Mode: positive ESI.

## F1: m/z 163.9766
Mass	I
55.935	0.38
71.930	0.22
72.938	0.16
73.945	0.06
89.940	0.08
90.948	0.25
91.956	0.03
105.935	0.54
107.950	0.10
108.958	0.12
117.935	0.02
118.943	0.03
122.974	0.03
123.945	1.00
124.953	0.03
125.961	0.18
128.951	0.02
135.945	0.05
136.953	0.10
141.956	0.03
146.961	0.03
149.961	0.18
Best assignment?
Likely inorganic or metal-containing ion. Confidence 0.80. Elutes at 6.0 min.

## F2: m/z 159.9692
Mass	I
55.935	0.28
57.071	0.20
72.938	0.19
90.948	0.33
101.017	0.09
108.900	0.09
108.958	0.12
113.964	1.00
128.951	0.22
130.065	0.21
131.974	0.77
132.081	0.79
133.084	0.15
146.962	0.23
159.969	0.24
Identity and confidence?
Likely inorganic or metal-containing ion. Confidence 0.80. Elutes at 6.0 min.

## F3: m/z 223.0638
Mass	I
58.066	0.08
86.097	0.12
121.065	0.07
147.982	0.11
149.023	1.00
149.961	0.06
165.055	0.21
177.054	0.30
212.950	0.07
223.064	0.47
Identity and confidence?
By mass alone: 121.065 C8H9O+, 58.066 C3H8N+. Elutes at 6.0 min.

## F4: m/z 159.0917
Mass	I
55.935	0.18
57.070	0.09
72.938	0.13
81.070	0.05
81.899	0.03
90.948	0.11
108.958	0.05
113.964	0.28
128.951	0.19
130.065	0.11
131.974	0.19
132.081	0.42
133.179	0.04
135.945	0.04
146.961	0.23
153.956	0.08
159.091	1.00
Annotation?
Ion formula C10H11N2+; adduct and structure open. A better scan would help confirm this. Elutes at 6.0 min.

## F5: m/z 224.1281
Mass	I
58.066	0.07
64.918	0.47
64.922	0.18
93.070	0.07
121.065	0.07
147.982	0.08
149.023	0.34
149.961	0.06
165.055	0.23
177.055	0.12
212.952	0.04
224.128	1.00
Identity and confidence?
Ion formula probably C12H18NO3+. The call may need more than this one scan. Elutes at 6.1 min.

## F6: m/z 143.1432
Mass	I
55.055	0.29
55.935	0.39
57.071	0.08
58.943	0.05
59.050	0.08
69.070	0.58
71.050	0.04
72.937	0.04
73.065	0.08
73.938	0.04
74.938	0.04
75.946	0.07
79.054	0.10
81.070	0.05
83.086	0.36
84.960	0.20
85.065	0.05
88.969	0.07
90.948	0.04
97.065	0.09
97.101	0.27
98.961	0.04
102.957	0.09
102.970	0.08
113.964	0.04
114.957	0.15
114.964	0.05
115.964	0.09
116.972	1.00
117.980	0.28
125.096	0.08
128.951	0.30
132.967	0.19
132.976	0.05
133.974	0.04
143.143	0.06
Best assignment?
Likely formula C9H18O ([M+H]+, ion C9H19O+). Much of the strong signal is not assigned to this ion. Elutes at 6.0 min.

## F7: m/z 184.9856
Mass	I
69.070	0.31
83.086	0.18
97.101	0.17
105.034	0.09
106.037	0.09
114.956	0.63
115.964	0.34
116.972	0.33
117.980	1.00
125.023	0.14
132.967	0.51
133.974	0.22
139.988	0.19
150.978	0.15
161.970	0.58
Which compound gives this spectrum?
Likely inorganic or metal-containing ion. A better scan would help confirm this. Confidence 0.78. Elutes at 6.0 min.

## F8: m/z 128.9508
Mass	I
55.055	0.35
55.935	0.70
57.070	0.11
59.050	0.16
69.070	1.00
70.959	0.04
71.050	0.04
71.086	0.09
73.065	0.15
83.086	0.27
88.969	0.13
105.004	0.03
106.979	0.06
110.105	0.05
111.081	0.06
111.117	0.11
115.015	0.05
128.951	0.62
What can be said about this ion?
Unknown. Elutes at 6.0 min.

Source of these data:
Species: Pavona decussata
Mass spectrometer: ThermoTM Q-ExactiveTM mass spectrometer
Preparation in this study: Coral metabolite extracts analysed by UPLC coupled to quadrupole-Orbitrap mass spectrometry (Q Exactive).
Material: coral
Data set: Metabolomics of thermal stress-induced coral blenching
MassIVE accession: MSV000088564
